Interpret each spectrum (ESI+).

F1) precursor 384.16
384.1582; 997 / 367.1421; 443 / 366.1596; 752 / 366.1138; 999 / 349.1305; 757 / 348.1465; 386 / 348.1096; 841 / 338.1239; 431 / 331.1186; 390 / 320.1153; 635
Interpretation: No formula scored well. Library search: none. RT 3.3 min.

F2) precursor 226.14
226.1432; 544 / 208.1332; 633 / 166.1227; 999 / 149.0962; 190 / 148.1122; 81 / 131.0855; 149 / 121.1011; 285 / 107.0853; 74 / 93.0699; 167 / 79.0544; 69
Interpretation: No formula scored well. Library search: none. RT 4.5 min.

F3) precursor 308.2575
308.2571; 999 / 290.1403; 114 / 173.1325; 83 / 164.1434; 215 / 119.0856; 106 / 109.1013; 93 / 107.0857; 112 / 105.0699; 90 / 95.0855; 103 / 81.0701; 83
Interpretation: By mass alone: 164.1434 C11H18N+, 119.0856 C9H11+, 109.1013 C8H13+, 107.0857 C8H11+, 105.0699 C8H9+, 95.0855 C7H11+, 81.0701 C6H9+. No formula scored well. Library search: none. RT 5.9 min.

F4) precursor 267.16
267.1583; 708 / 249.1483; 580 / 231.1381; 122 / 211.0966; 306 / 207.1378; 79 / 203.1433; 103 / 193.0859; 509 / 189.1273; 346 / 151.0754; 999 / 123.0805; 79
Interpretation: By mass alone: 123.0805 C8H11O+. No formula scored well. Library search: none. RT 6.3 min.

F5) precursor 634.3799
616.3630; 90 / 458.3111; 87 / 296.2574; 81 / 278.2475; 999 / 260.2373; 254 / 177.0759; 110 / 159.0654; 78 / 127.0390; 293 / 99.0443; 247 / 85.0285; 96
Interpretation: By mass alone: 159.0654 C7H11O4+, 127.0390 C6H7O3+, 99.0443 C5H7O2+, 85.0285 C4H5O2+. No formula scored well. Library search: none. RT 8.5 min.

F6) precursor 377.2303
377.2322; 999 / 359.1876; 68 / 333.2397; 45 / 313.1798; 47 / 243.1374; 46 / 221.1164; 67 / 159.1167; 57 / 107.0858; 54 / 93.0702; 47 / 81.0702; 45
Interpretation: By mass alone: 159.1167 C12H15+, 107.0858 C8H11+, 93.0702 C7H9+, 81.0702 C6H9+. No formula scored well. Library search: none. RT 8.7 min.

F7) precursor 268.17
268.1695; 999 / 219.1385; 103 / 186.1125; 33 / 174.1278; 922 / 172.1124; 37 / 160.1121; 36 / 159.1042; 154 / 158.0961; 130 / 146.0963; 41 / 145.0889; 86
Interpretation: By mass alone: 174.1278 C12H16N+, 158.0961 C11H12N+. No formula scored well. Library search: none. RT 8.7 min.

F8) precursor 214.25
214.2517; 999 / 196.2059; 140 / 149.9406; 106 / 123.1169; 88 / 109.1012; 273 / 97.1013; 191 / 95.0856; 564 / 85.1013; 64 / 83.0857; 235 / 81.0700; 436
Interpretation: No formula scored well. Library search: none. RT 8.8 min.

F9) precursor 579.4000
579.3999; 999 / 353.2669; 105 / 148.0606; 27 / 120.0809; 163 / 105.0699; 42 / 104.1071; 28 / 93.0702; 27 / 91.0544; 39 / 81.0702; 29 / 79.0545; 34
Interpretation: By mass alone: 148.0606 C5H10NO4+, 120.0809 C8H10N+, 105.0699 C8H9+, 104.1071 C5H14NO+, 93.0702 C7H9+, 91.0544 C7H7+, 81.0702 C6H9+, 79.0545 C6H7+. Often a marker: 120.0809 (phenylalanine immonium), 104.1071 (choline), 91.0544 (benzyl or tropylium); isomers are possible. No formula scored well. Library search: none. RT 10.5 min.

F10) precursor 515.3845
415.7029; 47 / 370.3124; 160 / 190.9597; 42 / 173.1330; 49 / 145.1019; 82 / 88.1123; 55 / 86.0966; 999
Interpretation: By mass alone: 88.1123 C5H14N+, 86.0966 C5H12N+. Often a marker: 86.0966 (leucine or isoleucine immonium); isomers are possible. No formula scored well. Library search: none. RT 10.9 min.

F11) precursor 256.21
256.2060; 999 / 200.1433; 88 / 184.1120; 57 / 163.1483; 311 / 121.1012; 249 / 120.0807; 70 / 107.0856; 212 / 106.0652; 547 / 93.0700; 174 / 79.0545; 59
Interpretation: No formula scored well. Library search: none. RT 11.2 min.

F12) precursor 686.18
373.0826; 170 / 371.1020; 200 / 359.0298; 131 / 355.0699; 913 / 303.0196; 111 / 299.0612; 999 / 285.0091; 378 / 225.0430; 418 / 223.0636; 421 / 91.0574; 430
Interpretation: Reads as siloxane background ion. Estimated probability 0.95. RT 11.4 min.

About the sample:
Source given for the study: environmental samples
Acquired on: Q Exactive
Preparation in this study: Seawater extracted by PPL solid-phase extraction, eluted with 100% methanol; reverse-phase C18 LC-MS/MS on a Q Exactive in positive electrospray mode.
Material: seawater dissolved organic matter
Method: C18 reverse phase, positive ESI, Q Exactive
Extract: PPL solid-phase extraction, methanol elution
Latitude and longitude as deposited: 34.85 N, 121.60 W
Title: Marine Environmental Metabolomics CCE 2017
